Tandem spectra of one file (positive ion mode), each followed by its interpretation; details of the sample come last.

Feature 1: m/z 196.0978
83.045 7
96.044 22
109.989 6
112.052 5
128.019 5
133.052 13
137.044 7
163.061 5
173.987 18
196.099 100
Likely formula C10H13NO3 ([M+H]+, ion C10H14NO3+). Retention 0.5 min.

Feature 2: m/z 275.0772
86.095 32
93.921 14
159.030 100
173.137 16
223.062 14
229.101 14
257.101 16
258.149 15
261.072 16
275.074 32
Best ion formula, uncertain: C10H12N4NaO4+. Another ion of the same compound would help confirm this. Retention 1.4 min.

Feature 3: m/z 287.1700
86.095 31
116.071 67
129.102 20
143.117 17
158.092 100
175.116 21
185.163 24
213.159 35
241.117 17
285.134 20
By mass alone: 116.071 C5H10NO2+. Formula: undetermined. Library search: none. Retention 1.8 min.

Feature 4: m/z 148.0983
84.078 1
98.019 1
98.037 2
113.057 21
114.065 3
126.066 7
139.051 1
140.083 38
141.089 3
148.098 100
Best ion formula, uncertain: C6H14NO3+. A better scan would help confirm this. Retention 1.9 min.

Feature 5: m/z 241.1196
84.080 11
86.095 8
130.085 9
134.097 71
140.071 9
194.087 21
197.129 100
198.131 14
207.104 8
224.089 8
Best ion formula, uncertain: C11H17N2O4+. Retention 2.0 min.
Peak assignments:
  m/z 84.080 C5H10N+
  m/z 86.095 C5H12N+
  m/z 134.097 C9H12N+
  m/z 140.071 C7H10NO2+
  m/z 197.129 C10H17N2O2+ (CO2 lost)

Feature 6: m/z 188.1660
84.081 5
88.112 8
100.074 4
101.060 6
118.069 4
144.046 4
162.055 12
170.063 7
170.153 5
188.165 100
Best ion formula, uncertain: C10H22NO2+. This spectrum alone may not be enough to confirm it. Retention 2.0 min.

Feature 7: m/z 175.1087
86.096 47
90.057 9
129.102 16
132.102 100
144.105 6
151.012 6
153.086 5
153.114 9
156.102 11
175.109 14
Likely formula C7H14N2O3 ([M+H]+, ion C7H15N2O3+). A better scan would help confirm this. Retention 2.1 min.
Peak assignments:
  m/z 86.096 C5H12N+ (C2H3NO3 lost)
  m/z 129.102 C6H13N2O+ (CH2O2 lost)
  m/z 132.102 C6H14NO2+ (HNCO lost)
  m/z 175.109 precursor

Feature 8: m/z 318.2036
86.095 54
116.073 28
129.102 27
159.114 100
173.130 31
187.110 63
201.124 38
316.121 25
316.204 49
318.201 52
Likely formula C14H27N3O5 ([M+H]+, ion C14H28N3O5+). A better scan would help confirm this. Retention 2.2 min.
Peak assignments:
  m/z 86.095 C5H12N+
  m/z 129.102 C6H13N2O+
  m/z 159.114 C7H15N2O2+
  m/z 173.130 C8H17N2O2+
  m/z 201.124 C9H17N2O3+
  m/z 318.201 precursor

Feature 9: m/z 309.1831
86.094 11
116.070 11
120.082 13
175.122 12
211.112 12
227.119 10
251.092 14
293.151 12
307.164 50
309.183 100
By mass alone: 120.082 C8H10N+, 116.070 C5H10NO2+. Possible markers: 120.082 (phenylalanine immonium). Formula: undetermined. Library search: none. Retention 2.3 min.

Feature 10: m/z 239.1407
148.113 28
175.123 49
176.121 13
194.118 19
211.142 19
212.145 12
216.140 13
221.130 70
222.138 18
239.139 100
Best ion formula, uncertain: C12H19N2O3+. A better scan would help confirm this. Retention 2.3 min.
Peak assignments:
  m/z 148.113 C10H14N+ (C2H5NO3 lost)
  m/z 175.123 C11H15N2+ (CH2O2 + H2O lost)
  m/z 194.118 C11H16NO2+ (CH3NO lost)
  m/z 221.130 C12H17N2O2+ (H2O lost)
  m/z 239.139 precursor

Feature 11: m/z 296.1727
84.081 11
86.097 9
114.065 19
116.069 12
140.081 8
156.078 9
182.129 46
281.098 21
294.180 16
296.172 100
By mass alone: 114.065 C4H8N3O+, 86.097 C5H12N+, 84.081 C5H10N+. Possible markers: 86.097 (leucine or isoleucine immonium), 84.081 (lysine or pipecolate immonium). Formula: undetermined. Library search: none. Retention 2.3 min.

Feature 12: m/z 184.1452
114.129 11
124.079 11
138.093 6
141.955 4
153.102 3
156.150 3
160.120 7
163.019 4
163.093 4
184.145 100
Best ion formula, uncertain: C9H18N3O+. This spectrum alone may not be enough to confirm it. Retention 2.5 min.

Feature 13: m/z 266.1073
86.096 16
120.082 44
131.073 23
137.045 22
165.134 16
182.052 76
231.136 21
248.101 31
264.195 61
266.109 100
[M+H]+ of C11H15N5OS; best candidate, uncertain: CSc1nc(NCC=C(C)CO)c2[nH]cnc2n1. Retention 2.9 min.

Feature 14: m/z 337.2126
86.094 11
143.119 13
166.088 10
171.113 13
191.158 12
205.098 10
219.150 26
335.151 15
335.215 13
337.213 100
By mass alone: 143.119 C7H15N2O+. Formula: undetermined. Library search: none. Retention 3.0 min.

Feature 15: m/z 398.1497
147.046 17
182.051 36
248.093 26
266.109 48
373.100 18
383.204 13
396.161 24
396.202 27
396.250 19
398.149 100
Best ion formula, uncertain: C16H24N5O5S+. Retention 3.2 min.
Possible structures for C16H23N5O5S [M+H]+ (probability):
  0.38 2-Methylthioribosyl-trans-zeatin, CSc1nc(NCC=C(C)CO)c2ncn(C3OC(CO)C(O)C3O)c2n1
  0.03 CSc1nc(NC(O)C=C(C)C)c2ncn(C3OC(CO)C(O)C3O)c2n1
  0.59 other
Peak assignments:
  m/z 147.046 C9H7O2+
  m/z 266.109 C11H16N5OS+
  m/z 398.149 precursor

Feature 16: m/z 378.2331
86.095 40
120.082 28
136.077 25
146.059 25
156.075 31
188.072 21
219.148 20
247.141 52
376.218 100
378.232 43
By mass alone: 136.077 C8H10NO+, 120.082 C8H10N+. Possible markers: 136.077 (tyrosine immonium), 120.082 (phenylalanine immonium). Formula: undetermined. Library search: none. Retention 3.3 min.

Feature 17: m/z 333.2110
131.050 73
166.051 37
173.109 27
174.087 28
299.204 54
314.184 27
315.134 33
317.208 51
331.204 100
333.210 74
Formula: undetermined. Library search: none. Retention 3.5 min.

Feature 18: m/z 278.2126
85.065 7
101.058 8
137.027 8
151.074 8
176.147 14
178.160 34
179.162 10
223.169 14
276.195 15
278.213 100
Likely formula C17H27NO2 ([M+H]+, ion C17H28NO2+). Retention 3.5 min.

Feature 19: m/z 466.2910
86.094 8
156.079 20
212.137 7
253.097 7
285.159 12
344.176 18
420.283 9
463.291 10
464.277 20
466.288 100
Losses from the precursor: CH2O2 to 420.283. Formula: undetermined. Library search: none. Retention 3.6 min.

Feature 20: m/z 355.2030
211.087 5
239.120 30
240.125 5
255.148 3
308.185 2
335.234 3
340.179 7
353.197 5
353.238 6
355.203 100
Best ion formula, uncertain: C21H27N2O3+. Retention 3.6 min.
Peak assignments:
  m/z 211.087 C13H11N2O+
  m/z 239.120 C15H15N2O+
  m/z 255.148 C16H19N2O+
  m/z 355.203 precursor

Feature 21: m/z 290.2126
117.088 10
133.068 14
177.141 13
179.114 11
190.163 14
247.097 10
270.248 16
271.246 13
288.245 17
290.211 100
Composition C18H28NO2+; not identified further. A better scan would help confirm this. Retention 3.7 min.

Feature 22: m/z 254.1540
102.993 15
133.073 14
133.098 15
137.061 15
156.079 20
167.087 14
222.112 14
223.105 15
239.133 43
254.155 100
Best ion formula, uncertain: C17H20NO+. A better scan would help confirm this. Retention 3.9 min.

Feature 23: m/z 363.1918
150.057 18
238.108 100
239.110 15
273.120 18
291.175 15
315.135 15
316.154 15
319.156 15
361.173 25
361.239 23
Best ion formula, uncertain: C19H27N2O5+. Another ion of the same compound would help confirm this. Retention 4.0 min.
Peak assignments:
  m/z 238.108 C12H16NO4+
  m/z 315.135 C17H19N2O4+ (C2H8O lost)
  m/z 316.154 C18H22NO4+ (CH5NO lost)
  m/z 319.156 C18H23O5+ (CH4N2 lost)

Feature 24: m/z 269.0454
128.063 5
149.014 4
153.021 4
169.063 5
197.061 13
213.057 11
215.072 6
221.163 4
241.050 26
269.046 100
Composition C15H9O5+; not identified further. Retention 4.4 min.

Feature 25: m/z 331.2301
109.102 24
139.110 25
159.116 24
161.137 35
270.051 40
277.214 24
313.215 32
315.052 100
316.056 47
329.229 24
Best ion formula, uncertain: C21H31O3+. A better scan would help confirm this. Retention 4.5 min.

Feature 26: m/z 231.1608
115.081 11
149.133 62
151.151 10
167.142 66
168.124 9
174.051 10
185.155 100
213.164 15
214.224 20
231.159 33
Best ion formula, uncertain: C12H23O4+. Retention 4.8 min.
Peak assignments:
  m/z 149.133 C11H17+ (CH6O4 lost)
  m/z 185.155 C11H21O2+ (CH2O2 lost)
  m/z 231.159 precursor

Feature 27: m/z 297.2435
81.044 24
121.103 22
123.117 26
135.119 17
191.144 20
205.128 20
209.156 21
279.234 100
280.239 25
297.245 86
Composition C18H33O3+; not identified further. Retention 4.8 min.

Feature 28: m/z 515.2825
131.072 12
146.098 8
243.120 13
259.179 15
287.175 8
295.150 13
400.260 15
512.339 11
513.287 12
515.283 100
Formula: undetermined. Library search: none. Retention 5.2 min.

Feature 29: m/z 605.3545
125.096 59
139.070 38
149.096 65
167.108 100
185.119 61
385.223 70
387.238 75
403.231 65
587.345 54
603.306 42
Losses from the precursor: H2O to 587.345. Formula: undetermined. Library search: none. Retention 5.6 min.

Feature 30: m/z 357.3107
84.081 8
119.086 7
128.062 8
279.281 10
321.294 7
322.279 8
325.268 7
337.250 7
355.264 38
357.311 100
By mass alone: 119.086 C9H11+, 84.081 C5H10N+. Possible markers: 84.081 (lysine or pipecolate immonium). Formula: undetermined. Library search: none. Retention 6.5 min.

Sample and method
Species: Mus musculus
Mass spectrometer: maXis
Run details: extract: ethanol-water (9:1); antibiotics: none; genotype: Cd8a knockout; treatment: normal chow diet; time: 6 months; strain: C57Bl/6; health: NASH, CD8KO; material: feces; method: reverse phase C18, ESI positive, maXis Impact HD
Title: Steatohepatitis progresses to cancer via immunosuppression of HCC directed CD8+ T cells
